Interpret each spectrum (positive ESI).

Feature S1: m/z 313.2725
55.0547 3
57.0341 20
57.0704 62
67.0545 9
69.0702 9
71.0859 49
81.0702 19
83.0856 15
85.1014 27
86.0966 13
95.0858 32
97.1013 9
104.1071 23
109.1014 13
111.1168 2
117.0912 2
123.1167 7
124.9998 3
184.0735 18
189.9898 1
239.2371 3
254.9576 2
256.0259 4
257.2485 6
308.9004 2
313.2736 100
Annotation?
By mass alone: 123.1167 C9H15+, 109.1014 C8H13+, 104.1071 C5H14NO+, 97.1013 C7H13+, 95.0858 C7H11+, 86.0966 C5H12N+, 85.1014 C6H13+, 83.0856 C6H11+, 81.0702 C6H9+, 71.0859 C5H11+, 69.0702 C5H9+, 67.0545 C5H7+, 57.0704 C4H9+, 57.0341 C3H5O+. Possible markers: 104.1071 (choline). Observed at 361 s.

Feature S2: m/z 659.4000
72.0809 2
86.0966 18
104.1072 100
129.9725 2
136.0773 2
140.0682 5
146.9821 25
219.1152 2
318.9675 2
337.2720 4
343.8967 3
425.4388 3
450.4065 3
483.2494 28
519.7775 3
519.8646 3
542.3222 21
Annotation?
By mass alone: 104.1072 C5H14NO+, 86.0966 C5H12N+. Possible markers: 104.1072 (choline), 86.0966 (leucine or isoleucine immonium). Observed at 361 s.

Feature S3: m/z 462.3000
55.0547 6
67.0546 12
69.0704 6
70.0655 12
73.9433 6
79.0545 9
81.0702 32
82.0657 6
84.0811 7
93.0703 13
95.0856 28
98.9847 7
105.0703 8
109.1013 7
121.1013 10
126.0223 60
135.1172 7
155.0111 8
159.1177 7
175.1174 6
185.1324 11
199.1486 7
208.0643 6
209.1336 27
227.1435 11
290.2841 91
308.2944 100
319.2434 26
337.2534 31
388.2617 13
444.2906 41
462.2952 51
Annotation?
Precursor loses H2O to 444.2906. Ranked ion formulas (unconfirmed): C23H45NO6P+, score 0.59. If right, neutral C23H44NO6P, [M+H]+. Assuming C23H45NO6P+: peaks explained: 388.2617 C20H39NO4P+, 308.2944 C20H38NO+, 290.2841 C20H36N+, 227.1435 C16H19O+, 209.1336 C16H17+, 199.1486 C15H19+, 185.1324 C14H17+, 159.1177 C12H15+, 155.0111 C3H8O5P+, 135.1172 C10H15+, 121.1013 C9H13+, 109.1013 C8H13+, 105.0703 C8H9+, 98.9847 H4O4P+, 95.0856 C7H11+, 93.0703 C7H9+, 84.0811 C5H10N+, 82.0657 C5H8N+, 81.0702 C6H9+, 79.0545 C6H7+, 70.0655 C4H8N+, 69.0704 C5H9+, 67.0546 C5H7+, 55.0547 C4H7+. Observed at 361 s.

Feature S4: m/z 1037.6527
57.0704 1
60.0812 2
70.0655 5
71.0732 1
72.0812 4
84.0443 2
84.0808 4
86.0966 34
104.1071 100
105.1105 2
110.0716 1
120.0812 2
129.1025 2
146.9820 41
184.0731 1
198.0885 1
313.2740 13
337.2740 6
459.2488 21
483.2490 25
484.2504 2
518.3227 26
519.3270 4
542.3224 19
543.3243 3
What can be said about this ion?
Probably LPC 17:1, C25H50NO7P, as [2M+Na]+. This ion alone may not settle the call. Observed at 362 s.
Peaks: 70.0655 C4H8N+; 86.0966 C5H12N+; 104.1071 C5H14NO+; 146.9820 C2H5NaO4P+

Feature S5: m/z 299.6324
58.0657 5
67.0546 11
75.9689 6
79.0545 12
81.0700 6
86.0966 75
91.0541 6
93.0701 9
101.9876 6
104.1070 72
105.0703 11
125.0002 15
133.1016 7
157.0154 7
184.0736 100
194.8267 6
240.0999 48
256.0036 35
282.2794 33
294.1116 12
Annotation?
By mass alone: 93.0701 C7H9+, 91.0541 C7H7+, 86.0966 C5H12N+, 81.0700 C6H9+, 79.0545 C6H7+, 67.0546 C5H7+, 58.0657 C3H8N+. Observed at 362 s.

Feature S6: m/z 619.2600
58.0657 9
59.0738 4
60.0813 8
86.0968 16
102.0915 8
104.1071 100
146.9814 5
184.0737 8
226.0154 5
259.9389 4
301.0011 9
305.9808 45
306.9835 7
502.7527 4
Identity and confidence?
By mass alone: 104.1071 C5H14NO+, 102.0915 C5H12NO+, 86.0968 C5H12N+, 60.0813 C3H10N+, 58.0657 C3H8N+. Possible markers: 104.1071 (choline). Observed at 362 s.

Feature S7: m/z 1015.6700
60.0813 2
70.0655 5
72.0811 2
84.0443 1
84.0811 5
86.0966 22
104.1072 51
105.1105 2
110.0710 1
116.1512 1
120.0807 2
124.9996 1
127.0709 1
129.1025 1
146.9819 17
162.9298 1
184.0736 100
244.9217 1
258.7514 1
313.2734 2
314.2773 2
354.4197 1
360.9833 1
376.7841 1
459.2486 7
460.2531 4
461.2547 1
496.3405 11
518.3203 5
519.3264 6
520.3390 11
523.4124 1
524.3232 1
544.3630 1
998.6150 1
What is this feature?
A weak lead: LPC 17:1 or its isomer PC O-17:1, C25H50NO7P, [2M+H]+. This ion alone may not settle the call. Observed at 362 s.
Peaks: 70.0655 C4H8N+; 84.0811 C5H10N+; 86.0966 C5H12N+; 104.1072 C5H14NO+; 184.0736 C5H15NO4P+

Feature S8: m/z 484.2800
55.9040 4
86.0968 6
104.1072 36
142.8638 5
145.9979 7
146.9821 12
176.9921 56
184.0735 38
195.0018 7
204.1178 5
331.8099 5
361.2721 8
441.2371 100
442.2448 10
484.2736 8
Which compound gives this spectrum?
A weak lead: LPE O-18:3, C23H44NO6P, [M+Na]+. Observed at 364 s.
Peaks: 86.0968 C5H12N+; 104.1072 C5H14NO+; 145.9979 C2H6NNaO3P+; 146.9821 C2H5NaO4P+; 176.9921 C3H7NaO5P+; 361.2721 C21H38NaO3+; 441.2371 C21H39NaO6P+ loss of C2H5N

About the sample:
Sample origin: Mus musculus
Instrument: Q Exactive
Preparation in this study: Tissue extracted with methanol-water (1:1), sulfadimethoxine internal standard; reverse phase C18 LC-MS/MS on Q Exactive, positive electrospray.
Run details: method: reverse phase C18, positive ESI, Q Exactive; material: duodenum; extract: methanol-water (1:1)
Dataset: ABX 3D Mouse Plates 1-16
